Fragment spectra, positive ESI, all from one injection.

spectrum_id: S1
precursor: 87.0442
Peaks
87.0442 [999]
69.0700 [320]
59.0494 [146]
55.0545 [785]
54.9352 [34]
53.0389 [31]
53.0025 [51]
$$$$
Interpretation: Ion formula C4H7O2+; adduct and structure open. A better scan would help confirm this. Observed at 18.7 min.

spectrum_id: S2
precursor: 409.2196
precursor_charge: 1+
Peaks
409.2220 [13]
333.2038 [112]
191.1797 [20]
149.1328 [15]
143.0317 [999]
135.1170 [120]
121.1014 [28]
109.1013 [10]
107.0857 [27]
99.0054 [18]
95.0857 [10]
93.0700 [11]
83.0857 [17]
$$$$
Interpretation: Ion C20H34NaO7+, likely [M+Na]+ of C20H34O7; structure open. Observed at 18.9 min.
Fragment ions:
135.1170 C10H15+
143.0317 C4H8NaO4+
333.2038 C18H30NaO4+ loss of C2H4O3
409.2220 C20H34NaO7+ (precursor)

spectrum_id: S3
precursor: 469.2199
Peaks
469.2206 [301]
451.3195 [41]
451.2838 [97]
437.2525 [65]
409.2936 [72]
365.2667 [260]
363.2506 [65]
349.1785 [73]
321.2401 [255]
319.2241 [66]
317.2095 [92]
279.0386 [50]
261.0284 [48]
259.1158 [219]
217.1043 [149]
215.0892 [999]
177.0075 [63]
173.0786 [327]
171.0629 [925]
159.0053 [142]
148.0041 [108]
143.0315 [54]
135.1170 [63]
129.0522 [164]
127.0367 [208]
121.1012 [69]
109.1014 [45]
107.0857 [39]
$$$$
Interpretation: Ion formula probably C22H38KO8+. This ion alone may not settle the call. Observed at 18.9 min.

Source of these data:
Acquired on: Q Exactive HF
Sample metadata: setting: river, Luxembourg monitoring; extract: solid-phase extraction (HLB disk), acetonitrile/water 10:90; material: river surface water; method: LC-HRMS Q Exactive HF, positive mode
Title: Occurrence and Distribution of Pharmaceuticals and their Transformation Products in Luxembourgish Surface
